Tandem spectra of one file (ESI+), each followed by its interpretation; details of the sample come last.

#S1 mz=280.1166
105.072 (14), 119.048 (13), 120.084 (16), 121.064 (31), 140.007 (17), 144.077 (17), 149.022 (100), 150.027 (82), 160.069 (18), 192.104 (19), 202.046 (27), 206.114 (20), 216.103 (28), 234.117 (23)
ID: Precursor loses CH2O2 + H2O to 216.103. By mass alone: 144.077 C5H10N3O2+. RT = 10.5 min

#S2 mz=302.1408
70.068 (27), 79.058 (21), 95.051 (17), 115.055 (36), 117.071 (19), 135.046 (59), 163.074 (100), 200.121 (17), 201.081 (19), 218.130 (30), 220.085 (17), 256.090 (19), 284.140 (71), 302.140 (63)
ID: By mass alone: 117.071 C9H9+, 115.055 C9H7+. RT = 10.5 min

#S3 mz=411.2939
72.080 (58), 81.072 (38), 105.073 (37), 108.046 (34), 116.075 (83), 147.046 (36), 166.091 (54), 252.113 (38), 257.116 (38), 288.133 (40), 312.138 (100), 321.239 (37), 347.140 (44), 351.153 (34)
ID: By mass alone: 72.080 C4H10N+. RT = 10.5 min

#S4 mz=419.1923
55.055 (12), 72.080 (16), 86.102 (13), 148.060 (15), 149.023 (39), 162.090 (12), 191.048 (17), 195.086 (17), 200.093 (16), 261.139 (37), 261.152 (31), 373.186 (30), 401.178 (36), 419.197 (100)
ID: By mass alone: 72.080 C4H10N+, 55.055 C4H7+. RT = 10.5 min

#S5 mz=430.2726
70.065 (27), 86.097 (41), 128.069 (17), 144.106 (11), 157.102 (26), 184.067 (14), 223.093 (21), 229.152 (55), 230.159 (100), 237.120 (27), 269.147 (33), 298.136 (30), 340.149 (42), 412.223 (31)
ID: By mass alone: 157.102 C12H13+, 86.097 C5H12N+, 70.065 C4H8N+. Possible markers: 86.097 (leucine or isoleucine immonium), 70.065 (proline immonium). RT = 10.5 min

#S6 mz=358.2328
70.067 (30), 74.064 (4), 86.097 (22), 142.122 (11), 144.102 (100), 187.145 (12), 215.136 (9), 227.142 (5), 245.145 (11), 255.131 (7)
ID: Likely formula C17H31N3O5 ([M+H]+, ion C17H32N3O5+). A better scan would help confirm this. RT = 10.5 min.
Fragment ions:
- 86.097 = C5H12N+
- 142.122 = C8H16NO+
- 144.102 = C7H14NO2+
- 187.145 = C9H19N2O2+
Possible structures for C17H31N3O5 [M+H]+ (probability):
- CCC(C)C(N)C(=O)N1CCCC1C(=O)NC(C(=O)O)C(CC)CO (in silico): 8%
- CCOC(=O)C(NC(=O)C1CCCN1C(=O)C(N)C(C)CC)C(C)O (in silico): 4%
- none of these: 88%

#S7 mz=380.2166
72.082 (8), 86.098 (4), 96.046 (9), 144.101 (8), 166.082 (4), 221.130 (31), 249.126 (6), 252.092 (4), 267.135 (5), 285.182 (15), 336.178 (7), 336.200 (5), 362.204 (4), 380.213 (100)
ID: Formula candidates: C19H30N3O5+ (score 0.41, explains 74%). By mass alone: 96.046 C5H6NO+, 86.098 C5H12N+, 72.082 C4H10N+. RT = 10.5 min

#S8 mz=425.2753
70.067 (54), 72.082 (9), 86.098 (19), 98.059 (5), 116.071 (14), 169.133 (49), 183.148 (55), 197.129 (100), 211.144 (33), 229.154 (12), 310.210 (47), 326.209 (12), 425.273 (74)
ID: By mass alone: 116.071 C5H10NO2+, 86.098 C5H12N+, 72.082 C4H10N+. Possible markers: 86.098 (leucine or isoleucine immonium). RT = 10.5 min

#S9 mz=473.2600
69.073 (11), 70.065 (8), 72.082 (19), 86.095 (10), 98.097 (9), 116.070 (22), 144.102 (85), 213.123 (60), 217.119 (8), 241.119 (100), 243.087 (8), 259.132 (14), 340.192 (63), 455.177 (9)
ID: By mass alone: 116.070 C5H10NO2+, 98.097 C6H12N+, 70.065 C4H8N+. RT = 10.5 min

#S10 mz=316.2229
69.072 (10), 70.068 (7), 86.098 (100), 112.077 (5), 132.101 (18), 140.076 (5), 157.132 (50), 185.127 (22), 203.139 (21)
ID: Composition C15H30N3O4+; not identified further. A better scan would help confirm this. RT = 10.5 min

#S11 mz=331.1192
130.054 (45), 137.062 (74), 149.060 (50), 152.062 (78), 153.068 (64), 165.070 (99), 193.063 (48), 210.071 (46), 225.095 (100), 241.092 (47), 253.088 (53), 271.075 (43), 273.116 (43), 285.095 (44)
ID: Unassigned. RT = 10.5 min

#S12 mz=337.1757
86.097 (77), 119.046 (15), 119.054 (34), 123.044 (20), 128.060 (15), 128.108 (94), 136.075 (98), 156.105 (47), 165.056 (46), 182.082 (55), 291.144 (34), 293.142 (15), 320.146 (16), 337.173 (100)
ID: By mass alone: 86.097 C5H12N+. Possible markers: 86.097 (leucine or isoleucine immonium). RT = 10.5 min

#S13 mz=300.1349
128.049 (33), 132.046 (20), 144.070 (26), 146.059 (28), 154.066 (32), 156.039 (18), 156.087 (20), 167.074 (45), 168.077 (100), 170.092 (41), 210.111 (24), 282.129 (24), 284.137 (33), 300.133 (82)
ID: Best ion formula, uncertain: C16H18N3O3+. This ion alone may not settle the call. RT = 10.5 min

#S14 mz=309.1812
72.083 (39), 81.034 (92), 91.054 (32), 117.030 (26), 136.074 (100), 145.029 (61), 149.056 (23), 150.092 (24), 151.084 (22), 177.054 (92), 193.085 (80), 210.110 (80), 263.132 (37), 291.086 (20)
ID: Best ion formula, uncertain: C16H25N2O4+. RT = 10.5 min.
Fragment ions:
- 81.034 = C5H5O+
- 91.054 = C7H7+
- 117.030 = C3H5N2O3+
- 145.029 = C9H5O2+
- 149.056 = C4H9N2O4+
- 150.092 = C9H12NO+
- 177.054 = C10H9O3+
Possible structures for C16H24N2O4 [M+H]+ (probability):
- CCCC(N)C(=O)NC(Cc1ccc(O)cc1)C(=O)OCC: 13%
- none of these: 87%

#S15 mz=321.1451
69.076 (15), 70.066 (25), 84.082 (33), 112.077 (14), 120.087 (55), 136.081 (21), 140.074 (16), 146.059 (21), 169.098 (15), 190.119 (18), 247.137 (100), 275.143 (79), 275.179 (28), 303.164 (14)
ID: By mass alone: 112.077 C6H10NO+, 70.066 C4H8N+. Possible markers: 70.066 (proline immonium). RT = 10.5 min

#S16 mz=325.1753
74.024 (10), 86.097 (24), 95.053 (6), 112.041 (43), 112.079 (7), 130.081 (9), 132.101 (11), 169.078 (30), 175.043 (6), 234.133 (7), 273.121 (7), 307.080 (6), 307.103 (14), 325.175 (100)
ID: Best ion formula, uncertain: C16H25N2O5+. This spectrum alone may not be enough to confirm it. RT = 10.5 min

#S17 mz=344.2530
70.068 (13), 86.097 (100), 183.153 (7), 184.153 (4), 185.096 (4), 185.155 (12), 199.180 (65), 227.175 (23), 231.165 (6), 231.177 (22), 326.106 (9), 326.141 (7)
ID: Likely formula C17H33N3O4 ([M+H]+, ion C17H34N3O4+). A better scan would help confirm this. RT = 10.5 min.
Fragment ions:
- 86.097 = C5H12N+
- 185.096 = C13H13O+
- 185.155 = C11H21O2+
- 199.180 = C11H23N2O+
- 227.175 = C12H23N2O2+

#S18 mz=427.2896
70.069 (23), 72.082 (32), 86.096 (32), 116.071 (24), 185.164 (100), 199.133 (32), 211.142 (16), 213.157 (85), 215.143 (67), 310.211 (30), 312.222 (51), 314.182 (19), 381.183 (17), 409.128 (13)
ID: By mass alone: 116.071 C5H10NO2+, 86.096 C5H12N+. Possible markers: 86.096 (leucine or isoleucine immonium). RT = 10.5 min

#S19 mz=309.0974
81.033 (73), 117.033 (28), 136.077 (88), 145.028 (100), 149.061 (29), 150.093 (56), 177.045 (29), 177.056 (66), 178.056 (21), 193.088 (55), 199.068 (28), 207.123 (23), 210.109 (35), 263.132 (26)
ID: Best ion formula, uncertain: C15H17O7+. RT = 10.5 min

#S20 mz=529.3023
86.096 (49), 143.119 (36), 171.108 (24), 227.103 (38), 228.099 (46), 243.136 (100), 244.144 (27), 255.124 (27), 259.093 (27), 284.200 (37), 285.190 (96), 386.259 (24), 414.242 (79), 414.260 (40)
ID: Best ion formula, uncertain: C24H42N5O8+. The selected precursor is its M+1 isotope peak. RT = 10.5 min

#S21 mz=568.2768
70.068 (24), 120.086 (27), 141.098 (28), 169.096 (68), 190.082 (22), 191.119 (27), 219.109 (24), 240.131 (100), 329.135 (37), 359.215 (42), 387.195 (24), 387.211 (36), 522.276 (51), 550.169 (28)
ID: Precursor loses CH2O2 to 522.276. RT = 10.6 min

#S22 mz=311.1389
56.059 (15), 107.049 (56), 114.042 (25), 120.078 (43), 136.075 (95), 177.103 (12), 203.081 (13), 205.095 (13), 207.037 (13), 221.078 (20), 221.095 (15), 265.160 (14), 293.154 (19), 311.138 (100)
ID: Likely formula C18H18N2O3 ([M+H]+, ion C18H19N2O3+). RT = 10.6 min.
Fragment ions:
- 107.049 = C7H7O+
- 136.075 = C8H10NO+
- 177.103 = C10H13N2O+
- 203.081 = C11H11N2O2+
- 221.095 = C16H13O+ (C2H6N2O2 lost)
- 311.138 = C18H19N2O3+ (precursor)
Possible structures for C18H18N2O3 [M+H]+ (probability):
- cyclo(L-Tyr-Phe), O=C1NC(Cc2ccc(O)cc2)C(=O)NC1Cc1ccccc1: 29%
- none of these: 71%

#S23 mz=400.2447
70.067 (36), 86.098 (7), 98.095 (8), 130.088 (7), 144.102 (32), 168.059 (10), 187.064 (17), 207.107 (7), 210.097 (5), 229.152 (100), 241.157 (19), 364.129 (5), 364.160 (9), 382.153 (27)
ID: Likely formula C19H33N3O6 ([M+H]+, ion C19H34N3O6+). RT = 10.6 min

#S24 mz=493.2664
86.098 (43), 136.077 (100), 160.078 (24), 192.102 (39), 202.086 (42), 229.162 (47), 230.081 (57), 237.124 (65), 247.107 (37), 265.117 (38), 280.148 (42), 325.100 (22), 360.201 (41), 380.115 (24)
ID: By mass alone: 136.077 C8H10NO+, 86.098 C5H12N+. Possible markers: 136.077 (tyrosine immonium), 86.098 (leucine or isoleucine immonium). RT = 10.6 min

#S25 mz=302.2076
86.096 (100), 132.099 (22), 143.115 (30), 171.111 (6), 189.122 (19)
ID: Best ion formula, uncertain: C14H28N3O4+. This spectrum alone may not be enough to confirm it. RT = 10.6 min.
Fragment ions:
- 86.096 = C5H12N+

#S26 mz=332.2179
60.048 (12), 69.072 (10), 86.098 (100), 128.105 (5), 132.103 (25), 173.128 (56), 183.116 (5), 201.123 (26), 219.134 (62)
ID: Tentatively Leu-Ser-Ile, CCC(C)C(NC(=O)C(CO)NC(=O)C(N)CC(C)C)C(=O)O or a related isomer (C15H29N3O5, [M+H]+). RT = 10.6 min.
Fragment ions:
- 86.098 = C5H12N+
- 132.103 = C6H14NO2+
- 173.128 = C8H17N2O2+
- 201.123 = C9H17N2O3+
- 219.134 = C9H19N2O4+
Possible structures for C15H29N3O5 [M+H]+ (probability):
- Ile-Ser-Ile, CCC(C)C(N)C(=O)NC(CO)C(=O)NC(C(=O)O)C(C)CC: 11%
- Leu-Ser-Leu, CC(C)CC(N)C(=O)NC(CO)C(=O)NC(CC(C)C)C(=O)O: 6%
- Ile-Ser-Leu, CCC(C)C(N)C(=O)NC(CO)C(=O)NC(CC(C)C)C(=O)O: 4%
- Leu-Ser-Ile, CCC(C)C(NC(=O)C(CO)NC(=O)C(N)CC(C)C)C(=O)O: 4%
- none of these: 75%

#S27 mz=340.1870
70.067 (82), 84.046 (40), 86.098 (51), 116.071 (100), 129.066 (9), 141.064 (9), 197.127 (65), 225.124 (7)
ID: By mass alone: 116.071 C5H10NO2+, 86.098 C5H12N+. Possible markers: 86.098 (leucine or isoleucine immonium). RT = 10.6 min

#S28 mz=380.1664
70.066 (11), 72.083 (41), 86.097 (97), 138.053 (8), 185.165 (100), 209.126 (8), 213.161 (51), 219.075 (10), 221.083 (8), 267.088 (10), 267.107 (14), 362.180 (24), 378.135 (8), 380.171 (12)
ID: By mass alone: 86.097 C5H12N+, 70.066 C4H8N+. Possible markers: 86.097 (leucine or isoleucine immonium). RT = 10.6 min

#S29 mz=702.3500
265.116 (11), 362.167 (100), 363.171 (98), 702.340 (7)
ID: Formula candidates: C41H47F3N3O4+ (score 0.83, explains 97%); C32H57NNaO12S+ (score 0.10, explains 97%). If right, neutral C41H46F3N3O4, [M+H]+. RT = 10.6 min

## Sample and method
Source given for the study: vinegar
Instrument: Agilent 5977B,  TripleTOF5600
Material: commercial vinegar
Title: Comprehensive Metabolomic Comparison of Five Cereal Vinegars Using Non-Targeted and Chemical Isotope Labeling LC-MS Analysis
